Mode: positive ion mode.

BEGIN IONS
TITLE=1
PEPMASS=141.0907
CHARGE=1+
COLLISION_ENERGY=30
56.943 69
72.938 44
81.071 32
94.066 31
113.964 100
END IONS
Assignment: Likely formula C8H12O2 ([M+H]+, ion C8H13O2+). Much of the strong signal is not assigned to this ion. Observed at 6.6 min.

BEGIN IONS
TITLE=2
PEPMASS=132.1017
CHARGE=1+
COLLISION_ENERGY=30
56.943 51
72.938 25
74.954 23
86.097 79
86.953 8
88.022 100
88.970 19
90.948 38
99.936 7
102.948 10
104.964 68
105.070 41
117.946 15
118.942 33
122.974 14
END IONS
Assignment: Composition C6H14NO2+; not identified further. Much of the strong signal is not assigned to this ion. Observed at 6.5 min.

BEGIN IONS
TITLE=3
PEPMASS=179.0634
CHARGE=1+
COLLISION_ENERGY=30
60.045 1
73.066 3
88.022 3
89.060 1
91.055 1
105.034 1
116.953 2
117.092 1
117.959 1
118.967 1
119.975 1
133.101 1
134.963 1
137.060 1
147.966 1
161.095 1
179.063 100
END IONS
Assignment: Reads as inorganic or metal-containing ion. This scan alone may not settle the call. Estimated probability 0.78. Observed at 6.6 min.

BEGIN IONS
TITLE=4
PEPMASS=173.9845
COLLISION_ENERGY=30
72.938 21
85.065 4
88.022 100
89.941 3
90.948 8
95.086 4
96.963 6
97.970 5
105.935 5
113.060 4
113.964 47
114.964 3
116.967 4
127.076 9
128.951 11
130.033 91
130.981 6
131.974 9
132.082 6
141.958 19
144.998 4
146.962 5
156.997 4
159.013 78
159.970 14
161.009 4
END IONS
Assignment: Reads as inorganic or metal-containing ion. Estimated probability 0.80. Observed at 6.6 min.

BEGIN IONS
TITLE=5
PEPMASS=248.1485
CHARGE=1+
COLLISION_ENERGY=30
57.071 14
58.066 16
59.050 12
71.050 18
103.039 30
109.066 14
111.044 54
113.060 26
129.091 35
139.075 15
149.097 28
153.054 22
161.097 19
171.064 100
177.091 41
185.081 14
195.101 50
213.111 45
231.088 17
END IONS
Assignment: Likely formula C11H18O5 ([M+NH4]+, ion C11H22NO5+). Estimated probability 0.87. Observed at 6.6 min.
Peak assignments: 57.071 = C4H9+; 59.050 = C3H7O+; 71.050 = C4H7O+; 103.039 = C4H7O3+; 109.066 = C7H9O+; 111.044 = C6H7O2+; 113.060 = C6H9O2+; 129.091 = C7H13O2+; 139.075 = C8H11O2+; 149.097 = C10H13O+ (loss of CH9NO4); 153.054 = C8H9O3+ (loss of C3H13NO2); 177.091 = C11H13O2+ (loss of H9NO3); 185.081 = C9H13O4+ (loss of C2H9NO); 195.101 = C11H15O3+ (loss of 2 H2O + NH3)

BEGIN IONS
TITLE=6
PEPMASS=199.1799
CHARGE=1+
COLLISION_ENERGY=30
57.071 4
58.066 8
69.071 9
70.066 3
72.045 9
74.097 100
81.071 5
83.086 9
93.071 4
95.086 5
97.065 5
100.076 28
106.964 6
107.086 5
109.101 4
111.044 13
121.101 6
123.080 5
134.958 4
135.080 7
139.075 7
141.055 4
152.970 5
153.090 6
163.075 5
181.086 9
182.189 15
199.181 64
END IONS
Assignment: Likely formula C11H22N2O ([M+H]+, ion C11H23N2O+). Class: Organic carbonic acids and derivatives. Estimated probability 0.89. Observed at 6.5 min.
Peak assignments: 57.071 = C4H9+; 58.066 = C3H8N+; 69.071 = C5H9+; 72.045 = C3H6NO+; 74.097 = C4H12N+; 81.071 = C6H9+; 83.086 = C6H11+; 95.086 = C7H11+; 97.065 = C6H9O+; 100.076 = C5H10NO+ (loss of C6H13N); 107.086 = C8H11+ (loss of C3H12N2O); 121.101 = C9H13+ (loss of C2H10N2O); 199.181 = C11H23N2O+ (precursor)
Possible structures for C11H22N2O [M+H]+ (probability): 3-cyclohexyl-1,1-diethylurea, CCN(CC)C(=O)NC1CCCCC1 0.42; 3-(cyclopentylmethyl)-1,1-diethylurea, CCN(CC)C(=O)NCC1CCCC1 0.06; not listed 0.52

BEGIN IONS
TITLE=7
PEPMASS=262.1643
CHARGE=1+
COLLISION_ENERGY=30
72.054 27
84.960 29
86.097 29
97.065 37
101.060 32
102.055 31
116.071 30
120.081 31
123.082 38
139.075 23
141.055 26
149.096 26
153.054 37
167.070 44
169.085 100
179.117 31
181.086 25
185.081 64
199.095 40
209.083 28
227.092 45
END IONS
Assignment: Composition C12H24NO5+; not identified further. This scan alone may not settle the call. Estimated probability 0.92. Observed at 6.6 min.
Peak assignments: 97.065 = C6H9O+; 101.060 = C5H9O2+; 123.082 = C8H11O+; 139.075 = C8H11O2+; 141.055 = C7H9O3+; 149.096 = C10H13O+; 167.070 = C9H11O3+ (loss of C3H13NO2); 181.086 = C10H13O3+ (loss of C2H11NO2); 185.081 = C9H13O4+ (loss of C3H11NO)

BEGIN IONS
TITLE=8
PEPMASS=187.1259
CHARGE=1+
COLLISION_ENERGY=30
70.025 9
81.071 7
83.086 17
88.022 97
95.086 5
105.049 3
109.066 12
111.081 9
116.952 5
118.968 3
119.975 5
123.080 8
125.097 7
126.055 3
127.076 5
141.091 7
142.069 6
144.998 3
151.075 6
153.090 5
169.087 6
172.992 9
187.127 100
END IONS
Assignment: Likely formula C9H18N2S ([M+H]+, ion C9H19N2S+). Estimated probability 0.72. Observed at 6.5 min.
Peak assignments: 81.071 = C6H9+; 83.086 = C6H11+; 88.022 = C3H6NS+ (loss of C6H13N); 95.086 = C7H11+ (loss of C2H8N2S); 142.069 = C7H12NS+ (loss of C2H7N); 187.127 = C9H19N2S+ (precursor)
Possible structures for C9H18N2S [M+H]+ (probability): 3-cyclohexyl-1,1-dimethylthiourea, CN(C)C(=S)NC1CCCCC1 0.45; not listed 0.55

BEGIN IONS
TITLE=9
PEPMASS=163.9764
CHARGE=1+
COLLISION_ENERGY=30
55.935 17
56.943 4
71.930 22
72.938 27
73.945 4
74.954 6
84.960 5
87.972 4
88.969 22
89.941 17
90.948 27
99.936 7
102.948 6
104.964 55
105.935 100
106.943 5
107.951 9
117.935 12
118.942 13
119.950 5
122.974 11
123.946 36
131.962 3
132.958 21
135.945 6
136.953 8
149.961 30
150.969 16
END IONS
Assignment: Reads as inorganic or metal-containing ion. Estimated probability 0.80. Observed at 6.5 min.

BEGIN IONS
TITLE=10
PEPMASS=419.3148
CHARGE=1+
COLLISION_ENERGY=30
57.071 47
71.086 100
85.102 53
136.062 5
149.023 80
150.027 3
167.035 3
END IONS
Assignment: Low-mass fragments fit 85.102 C6H13+, 71.086 C5H11+. Observed at 6.6 min.

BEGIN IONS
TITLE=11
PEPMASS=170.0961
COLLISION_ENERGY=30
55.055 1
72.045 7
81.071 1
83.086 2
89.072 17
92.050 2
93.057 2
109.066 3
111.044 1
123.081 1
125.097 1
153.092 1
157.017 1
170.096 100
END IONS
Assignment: Composition C12H12N+; not identified further. Observed at 6.6 min.

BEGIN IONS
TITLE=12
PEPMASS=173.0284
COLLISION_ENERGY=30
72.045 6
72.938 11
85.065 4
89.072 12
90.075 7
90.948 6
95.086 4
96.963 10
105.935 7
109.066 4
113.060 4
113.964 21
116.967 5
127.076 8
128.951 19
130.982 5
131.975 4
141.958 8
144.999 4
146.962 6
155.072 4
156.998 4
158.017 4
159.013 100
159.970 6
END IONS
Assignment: Reads as inorganic or metal-containing ion. Estimated probability 0.80. Observed at 6.5 min.

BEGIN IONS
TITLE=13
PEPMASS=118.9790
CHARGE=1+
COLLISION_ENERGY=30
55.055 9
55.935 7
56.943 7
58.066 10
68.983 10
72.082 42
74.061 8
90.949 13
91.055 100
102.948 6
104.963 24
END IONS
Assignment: Reads as inorganic or metal-containing ion. This scan alone may not settle the call. Estimated probability 0.78. Observed at 6.5 min.

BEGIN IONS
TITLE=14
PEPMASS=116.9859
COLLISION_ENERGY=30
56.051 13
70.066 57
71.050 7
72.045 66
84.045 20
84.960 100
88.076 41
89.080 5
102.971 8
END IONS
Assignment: Neutral losses: CH4O to 84.960. Observed at 6.5 min.

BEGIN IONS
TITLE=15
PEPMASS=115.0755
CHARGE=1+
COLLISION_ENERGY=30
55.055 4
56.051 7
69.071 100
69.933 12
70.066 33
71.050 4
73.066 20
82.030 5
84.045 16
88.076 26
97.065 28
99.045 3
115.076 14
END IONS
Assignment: Neutral losses: H2O to 97.065, C2H2O to 73.066, CH2O2 to 69.071. Low-mass fragments fit 97.065 C6H9O+, 84.045 C4H6NO+, 73.066 C4H9O+, 69.071 C5H9+. Commonly read as 84.045 (glutamate or glutamine fragment), though other structures fit. Observed at 6.6 min.

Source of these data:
Sample origin: Homo sapiens
Acquired on: Agilent 6545 QTOF
Material: breast cancer cells
Strain: MDA-MB-231
Extract: 80% methanol
Genotype: control (empty vector)
Sample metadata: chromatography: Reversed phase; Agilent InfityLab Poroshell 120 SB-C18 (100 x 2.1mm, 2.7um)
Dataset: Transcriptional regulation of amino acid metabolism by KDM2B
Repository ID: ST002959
